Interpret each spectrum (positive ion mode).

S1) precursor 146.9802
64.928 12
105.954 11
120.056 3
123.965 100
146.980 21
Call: Likely magnesium adduct ion: MgC2H4N2O2Cl+. Retention time: 17.0 min.

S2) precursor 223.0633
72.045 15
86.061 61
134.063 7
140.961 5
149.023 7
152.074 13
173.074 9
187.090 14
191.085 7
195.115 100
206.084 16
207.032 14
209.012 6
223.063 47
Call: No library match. No formula scored well. Retention time: 17.0 min.

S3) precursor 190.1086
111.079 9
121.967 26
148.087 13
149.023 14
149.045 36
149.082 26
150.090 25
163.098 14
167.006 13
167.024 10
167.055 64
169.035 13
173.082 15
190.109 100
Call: Tentative composition C9H12N5+. A better scan would help confirm this. Retention time: 17.0 min.

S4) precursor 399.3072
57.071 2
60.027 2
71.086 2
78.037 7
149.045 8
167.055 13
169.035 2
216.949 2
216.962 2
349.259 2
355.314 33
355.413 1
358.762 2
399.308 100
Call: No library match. No formula scored well. Fragments with one fitting formula: 149.045 C5H9O5+, 71.086 C5H11+, 57.071 C4H9+. Retention time: 17.0 min.

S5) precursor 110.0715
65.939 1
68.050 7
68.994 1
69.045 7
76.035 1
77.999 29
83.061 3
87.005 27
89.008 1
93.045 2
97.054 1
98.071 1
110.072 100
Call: C5H8N3+; most likely C5H7N3 as [M+H]+. No structure assigned. Retention time: 17.0 min.

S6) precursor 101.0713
56.050 6 C3H6N+
58.029 4
58.066 3
59.061 100 C2H7N2+
60.045 25 C2H6NO+
83.061 6 C4H7N2+
84.045 2
101.071 22
Call: C4H9N2O+; most likely C4H8N2O as [M+H]+. No structure assigned. Class: Carboxylic acids and derivatives. Retention time: 17.0 min.
Candidates for C4H8N2O [M+H]+, with the chance of each: N-(1-aminoethylidene)acetamide, CC(=O)N=C(C)N 0.20 | N-(methyliminomethyl)acetamide, CN=CNC(C)=O 0.05 | none of these 0.75

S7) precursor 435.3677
57.071 5 C4H9+
68.037 4
85.102 4
89.060 100
133.086 58
151.096 7 C6H15O4+
177.112 9
195.123 14 C8H19O5+
208.902 4
209.806 4
239.149 45 C10H23O6+
267.934 4
391.192 6
420.156 7
Call: Tentatively CCCCCCCCCCCCCCOCCOCCOCCOCCOCCO or a related isomer (C24H50O6, [M+H]+). Retention time: 17.1 min.
Candidates for C24H50O6 [M+H]+, with the chance of each: CCCCCCCCCCCCCCOCCOCCOCCOCCOCCO 0.52 | CCCCCCCCCCCCC(C)OCCOCCOCCOCCOCCO (in silico) 0.03 | none of these 0.45

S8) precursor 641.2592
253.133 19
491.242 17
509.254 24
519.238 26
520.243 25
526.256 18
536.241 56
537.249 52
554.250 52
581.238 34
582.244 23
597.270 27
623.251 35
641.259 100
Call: Tentative composition C35H37N4O8+. Retention time: 17.1 min.

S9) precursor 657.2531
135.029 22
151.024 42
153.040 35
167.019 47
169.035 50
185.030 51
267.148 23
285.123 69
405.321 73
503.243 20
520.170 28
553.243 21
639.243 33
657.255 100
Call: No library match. No formula scored well. Retention time: 17.1 min.

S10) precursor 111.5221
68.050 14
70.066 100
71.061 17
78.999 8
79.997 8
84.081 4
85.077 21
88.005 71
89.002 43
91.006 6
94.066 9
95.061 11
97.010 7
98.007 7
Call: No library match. No formula scored well. Retention time: 17.2 min.

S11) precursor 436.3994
64.012 10
76.929 12
87.091 11
89.060 40
124.036 10
133.086 19
177.113 10
195.123 100 C8H19O5+
246.789 12
361.155 11
391.192 16
404.900 12
421.166 16
423.466 10
Call: C24H54NO5+; most likely C24H50O5 as [M+NH4]+. No structure assigned. Retention time: 17.2 min.
Candidates for C24H50O5 [M+NH4]+, with the chance of each: 2-[2-[2-(2-hexadecoxyethoxy)ethoxy]ethoxy]ethanol, CCCCCCCCCCCCCCCCOCCOCCOCCOCCO 0.38 | 1-[2-[2-[2-(2-octoxyethoxy)ethoxy]ethoxy]ethoxy]octane, CCCCCCCCOCCOCCOCCOCCOCCCCCCCC 0.04 | none of these 0.58

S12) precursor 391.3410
89.060 100
103.926 5
107.071 8 C4H11O3+
133.086 43
149.023 12
151.097 8 C6H15O4+
161.862 5
175.826 6
195.123 81 C8H19O5+
242.179 6
361.146 7
375.159 6
376.166 24
378.917 5
Call: Likely 2-[2-[2-(2-tetradecoxyethoxy)ethoxy]ethoxy]ethanol, CCCCCCCCCCCCCCOCCOCCOCCOCCO or a close isomer (C22H46O5, [M+H]+). Class: Organooxygen compounds. Retention time: 17.2 min.
Candidates for C22H46O5 [M+H]+, with the chance of each: 2-[2-[2-(2-tetradecoxyethoxy)ethoxy]ethoxy]ethanol, CCCCCCCCCCCCCCOCCOCCOCCOCCO 0.70 | none of these 0.30

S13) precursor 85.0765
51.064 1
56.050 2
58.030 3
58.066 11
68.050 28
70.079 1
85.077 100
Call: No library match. No formula scored well. Mass differences fit NH3 to 68.050, HCN to 58.066. Fragments with one fitting formula: 68.050 C4H6N+, 58.066 C3H8N+, 56.050 C3H6N+. Retention time: 17.2 min.

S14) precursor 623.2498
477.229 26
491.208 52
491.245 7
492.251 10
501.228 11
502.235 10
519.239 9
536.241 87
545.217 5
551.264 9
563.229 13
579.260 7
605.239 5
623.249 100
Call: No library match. Formula candidates: C34H39O11+ 0.63. If right, neutral C34H38O11, [M+H]+. Under C34H39O11+: fragments: 605.239 C34H37O10+, 579.260 C33H39O9+, 563.229 C32H35O9+, 551.264 C32H39O8+, 545.217 C32H33O8+, 519.239 C31H35O7+, 501.228 C31H33O6+, 491.245 C30H35O6+, 491.208 C29H31O7+, 477.229 C29H33O6+. Mass differences fit C5H8O4 to 491.208. Retention time: 17.2 min.

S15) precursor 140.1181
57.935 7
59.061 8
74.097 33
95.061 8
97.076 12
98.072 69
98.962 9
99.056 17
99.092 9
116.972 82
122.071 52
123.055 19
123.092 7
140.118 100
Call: Ion formula C7H14N3+; adduct and structure open. Retention time: 17.3 min.

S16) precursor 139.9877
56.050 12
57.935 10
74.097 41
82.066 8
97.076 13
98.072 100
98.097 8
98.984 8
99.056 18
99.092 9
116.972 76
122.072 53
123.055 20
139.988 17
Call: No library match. No formula scored well. Retention time: 17.3 min.

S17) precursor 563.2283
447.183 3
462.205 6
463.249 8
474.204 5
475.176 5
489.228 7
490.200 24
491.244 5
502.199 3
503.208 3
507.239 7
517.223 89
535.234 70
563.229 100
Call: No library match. Formula candidates: C32H35O9+ 0.78; C33H31N4O5+ 0.13. If right, neutral C32H34O9, [M+H]+. Under C32H35O9+: main product ions: 535.234 C31H35O8+, 517.223 C31H33O7+, 507.239 C30H35O7+, 491.244 C30H35O6+, 489.228 C30H33O6+, 475.176 C28H27O7+, 463.249 C29H35O5+. Mass differences fit CO to 535.234, CH2O2 to 517.223. Retention time: 17.3 min.

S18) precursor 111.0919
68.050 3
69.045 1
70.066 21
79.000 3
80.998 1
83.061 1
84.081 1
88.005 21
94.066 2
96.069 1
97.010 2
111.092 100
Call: Ion formula C6H11N2+; adduct and structure open. Retention time: 17.3 min.

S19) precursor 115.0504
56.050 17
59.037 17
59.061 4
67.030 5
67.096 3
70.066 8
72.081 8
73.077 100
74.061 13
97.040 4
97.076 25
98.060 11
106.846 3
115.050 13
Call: Tentative composition C4H7N2O2+. The call may need more than this one scan. Much of the strong signal is not assigned to this ion. Retention time: 17.3 min.

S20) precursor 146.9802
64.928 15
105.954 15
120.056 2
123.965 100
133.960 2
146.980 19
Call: Likely magnesium adduct ion: MgC2H4N2O2Cl+. Retention time: 17.3 min.

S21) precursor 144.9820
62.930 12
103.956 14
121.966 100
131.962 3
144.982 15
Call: Likely inorganic or metal-containing ion. Retention time: 17.3 min.

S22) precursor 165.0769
56.050 24 C3H6N+
83.061 49 C4H7N2+
97.076 20 C5H9N2+
107.061 26 C6H7N2+
111.092 17
122.072 62 C6H8N3+
123.067 17 C5H7N4+
123.092 16
124.051 18 C5H6N3O+
124.087 100
125.095 29
138.103 17
148.087 49
165.077 60 C7H9N4O+ precursor
Call: C7H9N4O+; most likely C7H8N4O as [M+H]+. No structure assigned. Retention time: 17.3 min.

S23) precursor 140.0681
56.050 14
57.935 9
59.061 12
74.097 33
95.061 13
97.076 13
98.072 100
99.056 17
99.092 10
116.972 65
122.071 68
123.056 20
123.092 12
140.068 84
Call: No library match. No formula scored well. Fragments with one fitting formula: 99.056 C4H7N2O+, 98.072 C4H8N3+, 95.061 C5H7N2+, 56.050 C3H6N+. Retention time: 17.3 min.

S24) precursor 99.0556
55.055 4
56.050 38 C3H6N+
57.045 11 C2H5N2+
58.029 11 C2H4NO+
58.066 10
67.030 4 C3H3N2+
67.042 2
70.066 2
71.061 4 C3H7N2+
72.045 12 C3H6NO+
81.045 28 C4H5N2+
82.029 3 C4H4NO+
82.066 48
99.056 100 C4H7N2O+ precursor
Call: C4H7N2O+; most likely C4H6N2O as [M+H]+. No structure assigned. Retention time: 17.4 min.

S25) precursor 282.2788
57.071 14 C4H9+
69.071 23 C5H9+
81.070 14 C6H9+
83.086 26 C6H11+
95.086 14 C7H11+
97.102 25 C7H13+
100.076 11 C5H10NO+
111.117 12 C8H15+
121.101 11 C9H13+
135.117 15 C10H15+
149.132 13 C11H17+
247.242 28 C18H31+
265.252 27 C18H33O+
282.279 100 C18H36NO+ precursor
Call: A weak lead: FA 18:1 amide, C18H35NO, [M+H]+. Retention time: 17.4 min.

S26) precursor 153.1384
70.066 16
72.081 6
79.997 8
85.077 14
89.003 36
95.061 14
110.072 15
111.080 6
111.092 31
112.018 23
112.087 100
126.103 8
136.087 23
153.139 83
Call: Ion formula C9H17N2+; adduct and structure open. This ion alone may not settle the call. Retention time: 17.4 min.

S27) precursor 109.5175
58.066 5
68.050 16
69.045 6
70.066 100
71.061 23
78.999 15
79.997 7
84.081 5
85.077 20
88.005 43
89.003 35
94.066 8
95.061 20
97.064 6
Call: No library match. No formula scored well. Retention time: 17.4 min.

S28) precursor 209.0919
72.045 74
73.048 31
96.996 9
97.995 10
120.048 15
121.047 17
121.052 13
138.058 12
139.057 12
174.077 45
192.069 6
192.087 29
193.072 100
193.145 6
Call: Tentative composition C10H13N2O3+. The call may need more than this one scan. Retention time: 17.5 min.

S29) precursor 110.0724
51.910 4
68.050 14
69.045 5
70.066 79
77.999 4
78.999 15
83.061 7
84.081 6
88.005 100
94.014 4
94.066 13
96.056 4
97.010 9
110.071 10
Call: C5H8N3+; most likely C5H7N3 as [M+H]+. No structure assigned. Much of the strong signal is not assigned to this ion. Retention time: 17.5 min.

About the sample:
Source: Spodoptera frugiperda fed on Gossypium (cotton)
Acquired on: Q Exactive
Preparation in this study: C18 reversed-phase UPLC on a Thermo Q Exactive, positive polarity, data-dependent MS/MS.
Material: larval faeces
Method: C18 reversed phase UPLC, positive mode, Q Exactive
Title: Massive Cotton pos gutcontent faeces
MassIVE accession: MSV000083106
